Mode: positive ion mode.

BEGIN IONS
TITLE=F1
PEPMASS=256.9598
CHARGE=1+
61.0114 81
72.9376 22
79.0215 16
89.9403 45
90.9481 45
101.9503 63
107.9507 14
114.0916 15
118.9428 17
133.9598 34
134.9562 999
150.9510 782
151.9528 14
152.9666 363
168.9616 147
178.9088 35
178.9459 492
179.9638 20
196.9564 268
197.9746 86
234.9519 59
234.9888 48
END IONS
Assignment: Likely inorganic or metal-containing ion. Observed at 78 s.

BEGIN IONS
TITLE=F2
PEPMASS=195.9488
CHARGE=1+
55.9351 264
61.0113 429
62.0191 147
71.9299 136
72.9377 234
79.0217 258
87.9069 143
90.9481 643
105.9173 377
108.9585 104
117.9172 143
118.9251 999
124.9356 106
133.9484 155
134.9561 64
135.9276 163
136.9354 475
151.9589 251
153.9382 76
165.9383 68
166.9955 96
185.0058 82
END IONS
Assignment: Likely inorganic or metal-containing ion. Observed at 76 s.

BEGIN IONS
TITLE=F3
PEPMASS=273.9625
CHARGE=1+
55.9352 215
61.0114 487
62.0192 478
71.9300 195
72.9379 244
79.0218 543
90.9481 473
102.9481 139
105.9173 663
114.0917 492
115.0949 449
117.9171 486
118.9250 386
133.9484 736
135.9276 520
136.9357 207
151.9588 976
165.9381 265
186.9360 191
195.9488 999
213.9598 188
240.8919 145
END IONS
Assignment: Likely inorganic or metal-containing ion. Observed at 72 s.

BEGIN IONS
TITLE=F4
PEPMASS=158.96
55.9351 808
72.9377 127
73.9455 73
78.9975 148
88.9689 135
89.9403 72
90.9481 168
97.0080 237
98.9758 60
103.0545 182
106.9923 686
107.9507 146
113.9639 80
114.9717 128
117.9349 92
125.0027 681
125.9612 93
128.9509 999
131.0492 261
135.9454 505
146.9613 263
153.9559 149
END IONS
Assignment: Likely inorganic or metal-containing ion. Observed at 77 s.

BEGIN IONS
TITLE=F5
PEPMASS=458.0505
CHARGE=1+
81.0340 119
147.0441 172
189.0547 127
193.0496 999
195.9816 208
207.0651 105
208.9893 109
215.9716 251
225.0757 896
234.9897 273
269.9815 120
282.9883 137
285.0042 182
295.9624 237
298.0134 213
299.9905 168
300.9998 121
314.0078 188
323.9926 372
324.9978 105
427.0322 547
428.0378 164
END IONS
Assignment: Small ions: 81.0340 C5H5O+. Observed at 74 s.

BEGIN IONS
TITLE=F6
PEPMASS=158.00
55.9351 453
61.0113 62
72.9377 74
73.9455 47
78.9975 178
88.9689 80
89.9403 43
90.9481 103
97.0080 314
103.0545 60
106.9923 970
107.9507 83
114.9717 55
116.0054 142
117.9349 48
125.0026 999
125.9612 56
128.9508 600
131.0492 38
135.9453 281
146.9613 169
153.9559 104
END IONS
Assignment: Likely inorganic or metal-containing ion. Observed at 72 s.

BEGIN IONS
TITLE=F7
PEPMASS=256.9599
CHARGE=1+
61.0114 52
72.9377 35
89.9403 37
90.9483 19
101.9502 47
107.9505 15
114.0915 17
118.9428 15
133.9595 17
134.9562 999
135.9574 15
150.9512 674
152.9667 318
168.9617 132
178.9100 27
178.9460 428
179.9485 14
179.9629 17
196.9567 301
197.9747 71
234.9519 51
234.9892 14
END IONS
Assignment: Likely inorganic or metal-containing ion. Observed at 74 s.

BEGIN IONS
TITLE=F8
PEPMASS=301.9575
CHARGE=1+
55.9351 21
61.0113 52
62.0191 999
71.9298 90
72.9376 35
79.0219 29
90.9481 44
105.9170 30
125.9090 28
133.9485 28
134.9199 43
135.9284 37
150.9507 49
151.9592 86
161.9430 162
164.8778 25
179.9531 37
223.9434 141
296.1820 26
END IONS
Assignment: Likely inorganic or metal-containing ion. Observed at 76 s.

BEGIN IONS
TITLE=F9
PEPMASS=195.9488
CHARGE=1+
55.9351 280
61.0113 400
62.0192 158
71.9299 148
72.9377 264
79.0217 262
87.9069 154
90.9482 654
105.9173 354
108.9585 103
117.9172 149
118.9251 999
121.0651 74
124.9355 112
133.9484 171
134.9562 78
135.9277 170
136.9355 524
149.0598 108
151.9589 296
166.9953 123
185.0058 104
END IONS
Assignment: Likely inorganic or metal-containing ion. Observed at 72 s.

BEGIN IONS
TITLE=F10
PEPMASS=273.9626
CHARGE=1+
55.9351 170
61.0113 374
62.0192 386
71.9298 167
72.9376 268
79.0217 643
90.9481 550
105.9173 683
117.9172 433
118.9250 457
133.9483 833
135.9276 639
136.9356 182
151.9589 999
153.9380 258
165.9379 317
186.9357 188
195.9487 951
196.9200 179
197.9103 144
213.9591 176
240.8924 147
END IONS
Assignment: Likely inorganic or metal-containing ion. Observed at 75 s.

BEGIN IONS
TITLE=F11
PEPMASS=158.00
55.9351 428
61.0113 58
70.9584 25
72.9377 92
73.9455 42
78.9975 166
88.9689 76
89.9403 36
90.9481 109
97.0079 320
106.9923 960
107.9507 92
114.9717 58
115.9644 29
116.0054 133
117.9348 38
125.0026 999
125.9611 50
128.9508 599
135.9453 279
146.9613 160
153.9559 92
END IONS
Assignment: Likely inorganic or metal-containing ion. Observed at 75 s.

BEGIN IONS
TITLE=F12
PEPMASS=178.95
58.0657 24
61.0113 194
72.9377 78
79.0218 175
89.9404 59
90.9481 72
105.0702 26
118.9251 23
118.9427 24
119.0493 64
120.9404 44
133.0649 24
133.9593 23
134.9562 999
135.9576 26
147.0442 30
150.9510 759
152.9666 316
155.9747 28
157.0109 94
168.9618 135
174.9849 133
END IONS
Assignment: Likely inorganic or metal-containing ion. Observed at 75 s.

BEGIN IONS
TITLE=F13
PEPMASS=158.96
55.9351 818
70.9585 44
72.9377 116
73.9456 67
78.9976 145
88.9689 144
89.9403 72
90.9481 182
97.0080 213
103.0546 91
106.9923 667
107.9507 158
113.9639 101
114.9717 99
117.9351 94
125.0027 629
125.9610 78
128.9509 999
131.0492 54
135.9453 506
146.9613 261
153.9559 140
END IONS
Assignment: Likely inorganic or metal-containing ion. Observed at 73 s.

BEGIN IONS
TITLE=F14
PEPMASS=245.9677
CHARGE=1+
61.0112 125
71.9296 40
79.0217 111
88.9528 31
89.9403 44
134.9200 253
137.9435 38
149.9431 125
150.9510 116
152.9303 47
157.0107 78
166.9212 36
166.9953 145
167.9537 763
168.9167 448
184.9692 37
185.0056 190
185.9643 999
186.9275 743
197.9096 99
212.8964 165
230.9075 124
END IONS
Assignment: Likely inorganic or metal-containing ion. Observed at 71 s.

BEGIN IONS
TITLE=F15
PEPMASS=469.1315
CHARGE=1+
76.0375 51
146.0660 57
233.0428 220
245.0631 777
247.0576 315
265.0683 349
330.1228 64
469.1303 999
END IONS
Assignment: No confident match or formula. Observed at 77 s.

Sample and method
Sample origin: Euphorbiaceae
Acquired on: Q-Exactive Plus
Preparation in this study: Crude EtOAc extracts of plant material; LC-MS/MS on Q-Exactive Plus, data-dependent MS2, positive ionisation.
Setting: New Caledonia
Extract: ethyl acetate
Material: plant crude extract
Method: Q-Exactive Plus, ddMS2, positive mode
Study: New Caledonian Euphorbiaceae part2
Repository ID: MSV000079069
